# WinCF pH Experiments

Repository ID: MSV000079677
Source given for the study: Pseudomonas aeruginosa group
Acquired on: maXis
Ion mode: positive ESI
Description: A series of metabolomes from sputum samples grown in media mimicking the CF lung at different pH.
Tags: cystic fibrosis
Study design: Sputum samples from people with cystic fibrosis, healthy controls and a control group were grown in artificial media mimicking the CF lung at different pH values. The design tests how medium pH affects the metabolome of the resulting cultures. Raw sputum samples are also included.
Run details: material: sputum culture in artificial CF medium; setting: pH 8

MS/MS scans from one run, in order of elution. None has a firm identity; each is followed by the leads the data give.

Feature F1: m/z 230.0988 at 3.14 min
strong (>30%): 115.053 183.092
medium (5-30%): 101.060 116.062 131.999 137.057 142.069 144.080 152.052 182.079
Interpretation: Neutral losses: C6H6 to 152.052. By mass alone: 144.080 C10H10N+, 101.060 C5H9O2+. No formula scored well. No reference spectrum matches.

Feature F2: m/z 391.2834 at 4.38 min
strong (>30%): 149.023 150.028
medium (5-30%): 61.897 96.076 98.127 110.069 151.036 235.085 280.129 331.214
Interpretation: Composition C24H39O4+; not identified further. Some main peaks are unassigned, so the spectrum may be mixed.

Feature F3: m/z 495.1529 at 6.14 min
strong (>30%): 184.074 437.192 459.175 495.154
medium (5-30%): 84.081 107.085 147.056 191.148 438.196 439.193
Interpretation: Neutral losses: HCl to 459.175. By mass alone: 107.085 C8H11+, 84.081 C5H10N+. Commonly read as 84.081 (lysine or pipecolate immonium), though other structures fit. No formula scored well. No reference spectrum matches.

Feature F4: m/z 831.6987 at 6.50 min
strong (>30%): 184.074 [C5H15NO4P+]
medium (5-30%): 91.982 358.164 371.157 413.261 420.325 425.410 [C26H53N2O2+] 437.201 551.511 [C34H67N2O3+] 567.063
Interpretation: Tentative composition C47H96N2O7P+. A better scan would help confirm this. (p = 0.72)

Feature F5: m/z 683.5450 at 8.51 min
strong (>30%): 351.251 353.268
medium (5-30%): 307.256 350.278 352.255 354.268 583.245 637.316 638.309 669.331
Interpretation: Tentative composition C38H76NaO8+. A better scan would help confirm this. (p = 0.70)

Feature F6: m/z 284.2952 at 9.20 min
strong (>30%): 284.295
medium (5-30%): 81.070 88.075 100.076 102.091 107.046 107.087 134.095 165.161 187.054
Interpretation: Composition C18H38NO+; not identified further.

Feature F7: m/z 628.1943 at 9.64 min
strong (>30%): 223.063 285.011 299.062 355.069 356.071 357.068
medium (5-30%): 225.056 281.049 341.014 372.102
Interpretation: No formula scored well. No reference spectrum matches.

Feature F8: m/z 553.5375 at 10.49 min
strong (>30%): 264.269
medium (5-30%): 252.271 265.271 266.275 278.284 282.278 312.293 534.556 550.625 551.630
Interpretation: A weak lead: Cer 35:1;O2, C35H69NO3, [M+H]+. What was isolated is the M+1 isotope of that ion. (p = 0.61)

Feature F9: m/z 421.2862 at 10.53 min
strong (>30%): 251.081 [C15H11N2O2+ (loss of C12H26)]
medium (5-30%): 238.077 252.083 308.152 [C19H20N2O2+•] 309.159 [C19H21N2O2+ (loss of C8H16)] 350.198 351.205 [C22H27N2O2+ (loss of C5H10)] 419.279 419.356 421.283 [C27H37N2O2+ (precursor)]
Interpretation: C27H37N2O2+; most likely C27H36N2O2 as [M+H]+. No structure assigned. Likely class: Anthracenes. (p = 0.81).
Ranked candidates for C27H36N2O2 [M+H]+: 1-(2-ethylhexylamino)-4-(pentylamino)anthracene-9,10-dione, CCCCCNc1ccc(NCC(CC)CCCC)c2c1C(=O)c1ccccc1C2=O (38%); CCCCC(CC)CNc1ccc(NCCC(C)C)c2c1C(=O)c1ccccc1C2=O (17%); other (45%)

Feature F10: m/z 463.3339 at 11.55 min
strong (>30%): 239.081 [C14H11N2O2+] 251.080 [C15H11N2O2+]
medium (5-30%): 83.087 89.094 252.089 [C15H12N2O2+•] 350.196 [C22H26N2O2+•] 351.206 [C22H27N2O2+ (loss of C8H16)] 352.210 364.214 [C23H28N2O2+•] 463.331 [C30H43N2O2+ (precursor)]
Interpretation: Tentative composition C30H43N2O2+. A better scan would help confirm this. (p = 0.68).
Ranked candidates for C30H42N2O2 [M+H]+: 1,4-bis(2-ethylhexylamino)anthracene-9,10-dione, CCCCC(CC)CNc1ccc(NCC(CC)CCCC)c2c1C(=O)c1ccccc1C2=O (23%); 1,4-bis(octylamino)anthracene-9,10-dione, CCCCCCCCNc1ccc(NCCCCCCCC)c2c1C(=O)c1ccccc1C2=O (10%); other (67%)

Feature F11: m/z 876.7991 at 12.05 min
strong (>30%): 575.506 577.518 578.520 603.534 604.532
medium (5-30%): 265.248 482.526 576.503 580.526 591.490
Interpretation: Composition C55H106NO6+; not identified further.

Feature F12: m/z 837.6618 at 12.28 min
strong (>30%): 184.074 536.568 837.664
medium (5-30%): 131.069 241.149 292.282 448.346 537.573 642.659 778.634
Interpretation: Tentative composition C49H91NO7P+. What was isolated is the M+1 isotope of that ion.

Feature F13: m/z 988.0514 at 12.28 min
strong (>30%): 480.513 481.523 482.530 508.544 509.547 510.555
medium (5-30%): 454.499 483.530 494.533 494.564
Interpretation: No formula scored well. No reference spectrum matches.

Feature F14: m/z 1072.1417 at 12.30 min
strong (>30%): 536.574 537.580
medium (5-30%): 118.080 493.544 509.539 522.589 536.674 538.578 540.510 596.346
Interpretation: Tentative composition C72H147N2O2+. This ion alone may not settle the call. Some main peaks are unassigned, so the spectrum may be mixed.

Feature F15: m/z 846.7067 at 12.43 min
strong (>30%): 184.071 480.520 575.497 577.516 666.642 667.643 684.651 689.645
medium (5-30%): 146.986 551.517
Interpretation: Neutral losses: C6H10O5 to 684.651, C6H12O6 to 666.642. No formula scored well. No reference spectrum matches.

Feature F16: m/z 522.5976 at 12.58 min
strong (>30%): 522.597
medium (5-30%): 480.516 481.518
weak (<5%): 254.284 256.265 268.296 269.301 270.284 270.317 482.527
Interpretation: Tentative composition C36H76N+.

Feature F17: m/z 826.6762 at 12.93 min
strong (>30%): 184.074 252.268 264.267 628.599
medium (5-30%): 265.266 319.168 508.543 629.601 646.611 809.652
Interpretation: Neutral losses: NH3 to 809.652, C6H12O6 to 646.611. No formula scored well. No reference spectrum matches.

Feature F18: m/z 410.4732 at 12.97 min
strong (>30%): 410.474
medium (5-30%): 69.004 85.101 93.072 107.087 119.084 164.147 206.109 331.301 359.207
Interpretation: Tentative composition C28H60N+. A better scan would help confirm this. Some main peaks are unassigned, so the spectrum may be mixed.
